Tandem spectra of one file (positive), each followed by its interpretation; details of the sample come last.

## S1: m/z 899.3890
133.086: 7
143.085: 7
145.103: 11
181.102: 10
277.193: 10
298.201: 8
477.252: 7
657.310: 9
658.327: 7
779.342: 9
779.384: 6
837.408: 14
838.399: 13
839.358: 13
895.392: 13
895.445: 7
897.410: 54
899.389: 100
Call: Ion formula probably C41H64NaO20+. A better scan would help confirm this. tR 339 s.

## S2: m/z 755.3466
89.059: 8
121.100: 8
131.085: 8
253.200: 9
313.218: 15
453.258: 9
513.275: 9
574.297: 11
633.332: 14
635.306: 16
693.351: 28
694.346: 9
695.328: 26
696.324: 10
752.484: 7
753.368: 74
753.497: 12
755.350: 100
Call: Ion formula probably C35H56NaO16+. Another ion of the same compound would help confirm this. tR 341 s.

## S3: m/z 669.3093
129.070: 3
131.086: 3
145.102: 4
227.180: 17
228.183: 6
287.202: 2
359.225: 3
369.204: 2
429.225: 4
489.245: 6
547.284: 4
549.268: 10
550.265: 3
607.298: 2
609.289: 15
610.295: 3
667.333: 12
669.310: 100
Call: Ion formula probably C31H50NaO14+. (p = 0.71). tR 341 s.
Annotated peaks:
669.310 C31H50NaO14+ (precursor)
607.298 C28H47O14+
547.284 C28H44NaO9+
489.245 C25H38NaO8+
429.225 C23H34NaO6+
369.204 C21H30NaO4+
287.202 C19H27O2+
227.180 C17H23+
145.102 C11H13+
131.086 C10H11+
129.070 C10H9+

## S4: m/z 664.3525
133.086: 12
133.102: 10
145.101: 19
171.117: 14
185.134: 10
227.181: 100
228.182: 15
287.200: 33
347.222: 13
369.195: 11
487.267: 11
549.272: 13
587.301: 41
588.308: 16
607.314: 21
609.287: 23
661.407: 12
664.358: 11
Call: Ion formula probably C31H54NO14+. Another ion of the same compound would help confirm this. tR 341 s.

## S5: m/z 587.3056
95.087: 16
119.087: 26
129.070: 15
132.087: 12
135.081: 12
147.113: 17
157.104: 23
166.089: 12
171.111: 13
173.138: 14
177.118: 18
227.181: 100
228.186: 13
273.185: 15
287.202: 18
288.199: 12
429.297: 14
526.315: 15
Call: Ion formula probably C29H47O12+. A better scan would help confirm this. tR 342 s.

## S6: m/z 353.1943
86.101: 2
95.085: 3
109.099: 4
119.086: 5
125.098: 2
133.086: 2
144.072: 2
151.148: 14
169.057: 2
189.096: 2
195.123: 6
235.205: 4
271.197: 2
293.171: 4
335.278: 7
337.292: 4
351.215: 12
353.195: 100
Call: The ion is C17H30NaO6+. A better scan would help confirm this. (p = 0.90). tR 343 s.
Annotated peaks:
353.195 C17H30NaO6+ (precursor)
293.171 C15H26NaO4+
235.205 C16H27O+
195.123 C8H19O5+
151.148 C11H19+
119.086 C9H11+
95.085 C7H11+

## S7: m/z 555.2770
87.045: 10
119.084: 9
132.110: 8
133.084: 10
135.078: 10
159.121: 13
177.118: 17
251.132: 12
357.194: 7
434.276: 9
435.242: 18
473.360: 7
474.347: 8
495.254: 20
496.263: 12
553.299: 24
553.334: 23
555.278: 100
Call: Ion formula probably C26H44NaO11+. A better scan would help confirm this. tR 343 s.

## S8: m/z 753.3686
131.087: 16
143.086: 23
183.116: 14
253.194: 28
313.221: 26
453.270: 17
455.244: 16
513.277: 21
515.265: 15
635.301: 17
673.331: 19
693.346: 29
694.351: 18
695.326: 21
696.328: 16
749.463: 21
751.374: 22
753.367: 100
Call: Ion formula probably C36H58NaO15+. A better scan would help confirm this. (p = 0.78). tR 343 s.
Annotated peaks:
753.367 C36H58NaO15+ (precursor)
696.328 C33H53NaO14+•
515.265 C22H43O13+
453.270 C21H41O10+
253.194 C19H25+
183.116 C14H15+
143.086 C11H11+

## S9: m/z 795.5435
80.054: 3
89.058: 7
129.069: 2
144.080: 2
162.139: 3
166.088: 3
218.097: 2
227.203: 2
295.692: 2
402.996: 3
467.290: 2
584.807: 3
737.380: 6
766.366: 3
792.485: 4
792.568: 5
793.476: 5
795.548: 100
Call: Ion formula probably C39H80NaO14+. Another ion of the same compound would help confirm this. tR 344 s.

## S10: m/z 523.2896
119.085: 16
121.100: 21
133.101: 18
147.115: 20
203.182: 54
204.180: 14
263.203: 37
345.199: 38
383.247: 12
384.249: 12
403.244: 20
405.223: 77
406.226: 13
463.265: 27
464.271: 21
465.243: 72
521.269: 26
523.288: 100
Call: Ion C26H44NaO9+, likely [M+Na]+ of C26H44O9; structure open. (p = 0.82). tR 344 s.
Annotated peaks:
523.288 C26H44NaO9+ (precursor)
465.243 C23H38NaO8+
464.271 C24H41NaO7+•
463.265 C24H40NaO7+
405.223 C21H34NaO6+
403.244 C22H36NaO5+
121.100 C9H13+
119.085 C9H11+

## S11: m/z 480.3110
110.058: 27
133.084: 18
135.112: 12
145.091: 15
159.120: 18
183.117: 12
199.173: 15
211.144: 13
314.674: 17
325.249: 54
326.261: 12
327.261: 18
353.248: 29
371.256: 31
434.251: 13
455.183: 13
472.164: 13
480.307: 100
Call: Ion formula probably C23H47NO7P+. A better scan would help confirm this. tR 345 s.

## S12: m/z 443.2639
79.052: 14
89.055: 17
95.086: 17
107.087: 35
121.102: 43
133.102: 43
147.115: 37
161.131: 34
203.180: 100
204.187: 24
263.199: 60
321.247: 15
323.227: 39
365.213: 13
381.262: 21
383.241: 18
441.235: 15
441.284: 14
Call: The ion is C23H39O8+. A better scan would help confirm this. tR 346 s.

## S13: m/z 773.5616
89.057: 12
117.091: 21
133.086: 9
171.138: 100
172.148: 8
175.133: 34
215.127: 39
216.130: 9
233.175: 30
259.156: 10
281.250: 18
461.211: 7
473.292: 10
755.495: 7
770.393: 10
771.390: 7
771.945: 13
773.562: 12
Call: Tentatively CC(O)COC(C)COC(C)COC(C)COC(C)COC(C)COC(C)COC(C)COC(C)COC(C)COC(C)COC(C)COC(C)CO (C39H80O14, [M+H]+). A better scan would help confirm this. (p = 0.65). tR 347 s.
Possible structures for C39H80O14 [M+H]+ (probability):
0.65 CC(O)COC(C)COC(C)COC(C)COC(C)COC(C)COC(C)COC(C)COC(C)COC(C)COC(C)COC(C)COC(C)CO
0.35 other
Annotated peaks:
773.562 C39H81O14+ (precursor)
473.292 C21H45O11+
233.175 C12H25O4+
215.127 C11H19O4+
175.133 C9H19O3+
171.138 C10H19O2+
117.091 C6H13O2+

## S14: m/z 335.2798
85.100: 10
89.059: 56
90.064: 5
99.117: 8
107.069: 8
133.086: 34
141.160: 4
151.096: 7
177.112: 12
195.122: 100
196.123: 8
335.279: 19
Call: Tentatively 2-[2-[2-(2-decoxyethoxy)ethoxy]ethoxy]ethanol, CCCCCCCCCCOCCOCCOCCOCCO or a related isomer (C18H38O5, [M+H]+). Likely class: Organooxygen compounds. (p = 0.55). tR 348 s.
Possible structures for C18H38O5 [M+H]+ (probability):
0.55 2-[2-[2-(2-decoxyethoxy)ethoxy]ethoxy]ethanol, CCCCCCCCCCOCCOCCOCCOCCO
0.06 2-[2-[2-[2-(3-methylnonoxy)ethoxy]ethoxy]ethoxy]ethanol, CCCCCCC(C)CCOCCOCCOCCOCCO
0.03 2-[2-[2-[2-(2-methylnonoxy)ethoxy]ethoxy]ethoxy]ethanol, CCCCCCCC(C)COCCOCCOCCOCCO
0.36 other
Annotated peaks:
335.279 C18H39O5+ (precursor)
195.122 C8H19O5+
151.096 C6H15O4+
99.117 C7H15+
85.100 C6H13+

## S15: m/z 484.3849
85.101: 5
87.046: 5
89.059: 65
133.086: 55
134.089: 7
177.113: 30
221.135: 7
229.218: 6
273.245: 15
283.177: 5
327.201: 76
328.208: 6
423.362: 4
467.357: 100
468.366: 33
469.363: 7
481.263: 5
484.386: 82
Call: Tentatively CCCCCCCCCCOCCOCCOCCOCCOCCOCCOCCO or a related isomer (C24H50O8, [M+NH4]+). Likely class: Organooxygen compounds. (p = 0.57). tR 349 s.
Possible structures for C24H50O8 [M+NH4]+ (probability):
0.57 CCCCCCCCCCOCCOCCOCCOCCOCCOCCOCCO
0.06 CC(C)CCCCCCCOCCOCCOCCOCCOCCOCCOCCO
0.37 other
Annotated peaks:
484.386 C24H54NO8+ (precursor)
467.357 C24H51O8+
327.201 C14H31O8+
177.113 C8H17O4+
89.059 C4H9O2+
85.101 C6H13+

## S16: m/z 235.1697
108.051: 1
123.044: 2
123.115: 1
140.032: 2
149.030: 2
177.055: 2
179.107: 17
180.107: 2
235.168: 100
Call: Ion C15H23O2+, likely [M+H]+ of C15H22O2; structure open. A better scan would help confirm this. (p = 0.83). tR 350 s.
Annotated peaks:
235.168 C15H23O2+ (precursor)
179.107 C11H15O2+
123.044 C7H7O2+

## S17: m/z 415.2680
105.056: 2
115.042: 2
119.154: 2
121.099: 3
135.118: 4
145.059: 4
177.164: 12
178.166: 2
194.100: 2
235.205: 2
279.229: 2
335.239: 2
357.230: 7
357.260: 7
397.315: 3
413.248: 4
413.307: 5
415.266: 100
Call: Ion formula probably C22H39O7+. A better scan would help confirm this. tR 351 s.

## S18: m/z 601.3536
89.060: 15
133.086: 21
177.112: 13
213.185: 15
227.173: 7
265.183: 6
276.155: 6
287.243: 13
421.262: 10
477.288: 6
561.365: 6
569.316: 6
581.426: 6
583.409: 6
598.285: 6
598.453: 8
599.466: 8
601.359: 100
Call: Low-mass fragments fit 89.060 C4H9O2+. Possible markers: 89.060 (polyethylene glycol unit). tR 351 s.

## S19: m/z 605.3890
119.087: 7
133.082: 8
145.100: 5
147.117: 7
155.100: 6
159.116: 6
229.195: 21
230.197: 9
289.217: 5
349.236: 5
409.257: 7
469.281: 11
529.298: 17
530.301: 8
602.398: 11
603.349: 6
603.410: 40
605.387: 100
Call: Ion formula probably C29H58NaO11+. Another ion of the same compound would help confirm this. tR 352 s.

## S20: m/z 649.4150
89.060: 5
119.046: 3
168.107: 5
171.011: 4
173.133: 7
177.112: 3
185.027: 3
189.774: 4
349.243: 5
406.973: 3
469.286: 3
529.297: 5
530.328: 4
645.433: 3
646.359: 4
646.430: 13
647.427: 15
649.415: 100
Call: Ion formula probably C31H62NaO12+. Another ion of the same compound would help confirm this. tR 353 s.

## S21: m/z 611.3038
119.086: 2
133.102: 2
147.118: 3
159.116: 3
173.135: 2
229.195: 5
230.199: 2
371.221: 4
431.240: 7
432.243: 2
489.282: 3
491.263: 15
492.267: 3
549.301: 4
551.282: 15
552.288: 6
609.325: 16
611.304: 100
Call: Ion formula probably C29H48NaO12+. A better scan would help confirm this. (p = 0.79). tR 353 s.
Annotated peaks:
611.304 C29H48NaO12+ (precursor)
551.282 C27H44NaO10+
549.301 C28H46NaO9+
431.240 C23H36NaO6+
229.195 C17H25+
159.116 C12H15+
119.086 C9H11+

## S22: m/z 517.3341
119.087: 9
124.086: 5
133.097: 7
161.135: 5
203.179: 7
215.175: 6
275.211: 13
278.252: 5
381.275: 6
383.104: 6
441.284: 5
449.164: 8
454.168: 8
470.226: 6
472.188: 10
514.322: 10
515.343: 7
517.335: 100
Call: Low-mass fragments fit 124.086 C6H10N3+. tR 354 s.

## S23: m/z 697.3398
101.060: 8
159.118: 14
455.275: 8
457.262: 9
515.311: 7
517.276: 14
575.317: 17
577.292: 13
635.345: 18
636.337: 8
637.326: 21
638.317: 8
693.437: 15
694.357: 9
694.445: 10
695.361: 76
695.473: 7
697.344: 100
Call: Ion formula probably C33H54NaO14+. A better scan would help confirm this. tR 354 s.

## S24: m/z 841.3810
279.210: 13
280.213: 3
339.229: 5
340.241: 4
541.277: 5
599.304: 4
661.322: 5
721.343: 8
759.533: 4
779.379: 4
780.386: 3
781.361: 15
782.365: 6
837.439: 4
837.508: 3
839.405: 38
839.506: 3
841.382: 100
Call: Ion formula probably C41H54N8NaO10+. A better scan would help confirm this. (p = 0.68). tR 355 s.
Annotated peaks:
841.382 C41H54N8NaO10+ (precursor)
781.361 C39H50N8NaO8+
279.210 C21H27+

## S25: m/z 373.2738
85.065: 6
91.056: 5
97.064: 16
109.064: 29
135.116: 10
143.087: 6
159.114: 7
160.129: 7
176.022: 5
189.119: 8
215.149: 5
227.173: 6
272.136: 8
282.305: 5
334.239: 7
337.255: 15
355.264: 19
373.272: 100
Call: The ion is C24H37O3+. tR 355 s.

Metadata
Organism or sample type: Homo sapiens
Mass spectrometer: maXis
Study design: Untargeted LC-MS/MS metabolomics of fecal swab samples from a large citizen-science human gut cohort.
Clinical group: healthy
Material: feces
Extract: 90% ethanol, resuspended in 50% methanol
Study: AmericanGut3K dataset
